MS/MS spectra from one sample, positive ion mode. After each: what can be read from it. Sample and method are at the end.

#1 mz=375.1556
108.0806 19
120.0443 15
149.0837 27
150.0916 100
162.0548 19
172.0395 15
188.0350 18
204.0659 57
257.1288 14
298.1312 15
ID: Best ion formula, uncertain: C19H23N2O6+. Estimated probability 0.66. Retention time: 231 s.
Peak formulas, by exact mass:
  298.1312 C17H18N2O3+•
  257.1288 C15H17N2O2+
  204.0659 C11H10NO3+
  188.0350 C10H6NO3+
  172.0395 C10H6NO2+
  162.0548 C9H8NO2+
  150.0916 C9H12NO+
  149.0837 C9H11NO+•
  120.0443 C7H6NO+
  108.0806 C7H10N+

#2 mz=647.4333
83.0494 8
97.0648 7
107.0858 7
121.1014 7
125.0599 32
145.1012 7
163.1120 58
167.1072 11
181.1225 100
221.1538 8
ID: Low-mass fragments fit 167.1072 C10H15O2+, 163.1120 C11H15O+, 145.1012 C11H13+, 125.0599 C7H9O2+, 121.1014 C9H13+, 107.0858 C8H11+, 97.0648 C6H9O+, 83.0494 C5H7O+. Candidate ion formulas, none certain: C41H59O6+ (score 0.15, explains 94%). Retention time: 313 s.

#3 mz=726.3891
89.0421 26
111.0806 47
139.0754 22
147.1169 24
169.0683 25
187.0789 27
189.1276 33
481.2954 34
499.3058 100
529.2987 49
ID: Low-mass fragments fit 147.1169 C11H15+, 111.0806 C7H11O+. Candidate ion formulas, none certain: C37H60NO11S+ (score 0.25, explains 92%). Retention time: 250 s.

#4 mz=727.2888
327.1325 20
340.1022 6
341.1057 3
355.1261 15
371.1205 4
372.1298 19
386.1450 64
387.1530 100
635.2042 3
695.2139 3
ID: Candidate ion formulas, none certain: C28H47N4O18+ (score 0.10, explains 92%). Retention time: 238 s.

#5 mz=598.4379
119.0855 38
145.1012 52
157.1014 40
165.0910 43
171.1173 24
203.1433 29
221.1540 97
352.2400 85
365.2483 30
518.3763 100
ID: Low-mass fragments fit 171.1173 C13H15+, 157.1014 C12H13+, 145.1012 C11H13+, 119.0855 C9H11+. Retention time: 374 s.

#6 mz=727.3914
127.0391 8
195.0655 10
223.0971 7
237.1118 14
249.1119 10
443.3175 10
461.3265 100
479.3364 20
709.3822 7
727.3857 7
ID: Candidate ion formulas, none certain: C37H59O14+ (score 0.77, explains 98%). If right, neutral C37H58O14, [M+H]+. If C37H59O14+: assigned ions: 709.3822 C37H57O13+, 479.3364 C28H47O6+, 461.3265 C28H45O5+, 443.3175 C28H43O4+, 249.1119 C14H17O4+, 237.1118 C13H17O4+, 223.0971 C12H15O4+, 195.0655 C10H11O4+, 127.0391 C6H7O3+. Retention time: 225 s.

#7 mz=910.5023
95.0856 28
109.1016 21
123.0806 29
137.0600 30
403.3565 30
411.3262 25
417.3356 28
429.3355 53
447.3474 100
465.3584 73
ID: Low-mass fragments fit 137.0600 C8H9O2+, 123.0806 C8H11O+, 109.1016 C8H13+, 95.0856 C7H11+. Retention time: 244 s.

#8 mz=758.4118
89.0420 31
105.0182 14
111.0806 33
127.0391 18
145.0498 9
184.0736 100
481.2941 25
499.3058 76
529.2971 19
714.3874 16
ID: Low-mass fragments fit 145.0498 C6H9O4+, 127.0391 C6H7O3+, 111.0806 C7H11O+, 105.0182 C3H5O4+. Retention time: 238 s.

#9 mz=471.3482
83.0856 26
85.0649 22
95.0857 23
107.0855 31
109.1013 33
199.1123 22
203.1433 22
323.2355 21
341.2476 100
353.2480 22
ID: Best ion formula, uncertain: C30H47O4+. Estimated probability 0.86. Retention time: 258 s.
Peak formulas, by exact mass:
  353.2480 C24H33O2+
  341.2476 C23H33O2+
  203.1433 C14H19O+
  199.1123 C14H15O+
  109.1013 C8H13+
  107.0855 C8H11+
  95.0857 C7H11+
  85.0649 C5H9O+
  83.0856 C6H11+

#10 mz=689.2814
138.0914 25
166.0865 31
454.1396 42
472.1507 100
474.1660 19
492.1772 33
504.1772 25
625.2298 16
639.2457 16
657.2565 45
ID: Mass differences fit CH4O to 657.2565. Low-mass fragments fit 166.0865 C9H12NO2+, 138.0914 C8H12NO+. Retention time: 222 s.

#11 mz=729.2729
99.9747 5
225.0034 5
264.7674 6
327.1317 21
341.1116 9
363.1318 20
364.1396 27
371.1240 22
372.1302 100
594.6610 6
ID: Candidate ion formulas, none certain: C32H45N2O17+ (score 0.30, explains 75%). Retention time: 229 s.

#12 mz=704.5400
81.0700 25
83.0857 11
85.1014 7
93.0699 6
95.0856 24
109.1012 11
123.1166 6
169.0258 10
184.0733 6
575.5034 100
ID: Low-mass fragments fit 123.1166 C9H15+, 109.1012 C8H13+, 95.0856 C7H11+, 93.0699 C7H9+, 85.1014 C6H13+, 83.0857 C6H11+, 81.0700 C6H9+. Retention time: 307 s.

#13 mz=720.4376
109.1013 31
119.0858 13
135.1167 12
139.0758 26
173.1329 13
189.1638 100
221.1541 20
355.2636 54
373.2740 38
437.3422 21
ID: Low-mass fragments fit 173.1329 C13H17+, 139.0758 C8H11O2+, 135.1167 C10H15+, 119.0858 C9H11+, 109.1013 C8H13+. Candidate ion formulas, none certain: C45H58N3O5+ (score 0.14, explains 100%). Retention time: 287 s.

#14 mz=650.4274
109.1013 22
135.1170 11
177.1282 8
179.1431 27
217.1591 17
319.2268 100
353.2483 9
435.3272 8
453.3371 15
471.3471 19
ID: C36H60NO9+; most likely C36H56O9 as [M+NH4]+. No structure assigned. Estimated probability 0.81. Retention time: 245 s.
Possible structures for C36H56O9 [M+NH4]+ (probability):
  CC(C)=CC1CC(C)(O)C2C(CC3(C)C4CC=C5C(CCC(OC6OC(CO)C(O)C(O)C6O)C5(C)C)C4(C)C(=O)CC23C)O1 (in silico) 0.14
  not listed 0.86
Peak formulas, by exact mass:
  471.3471 C30H47O4+
  453.3371 C30H45O3+
  353.2483 C24H33O2+
  319.2268 C20H31O3+
  217.1591 C15H21O+
  179.1431 C12H19O+
  177.1282 C12H17O+
  135.1170 C10H15+
  109.1013 C8H13+

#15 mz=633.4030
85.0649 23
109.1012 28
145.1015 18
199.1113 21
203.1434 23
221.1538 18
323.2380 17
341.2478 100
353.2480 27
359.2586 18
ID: Low-mass fragments fit 145.1015 C11H13+, 109.1012 C8H13+, 85.0649 C5H9O+. Retention time: 258 s.

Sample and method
Sample origin: Cucumis melo
Instrument: Q Exactive
Material: leaf 5
Treatment: Bacillus FZB42
Project: bacterized plants
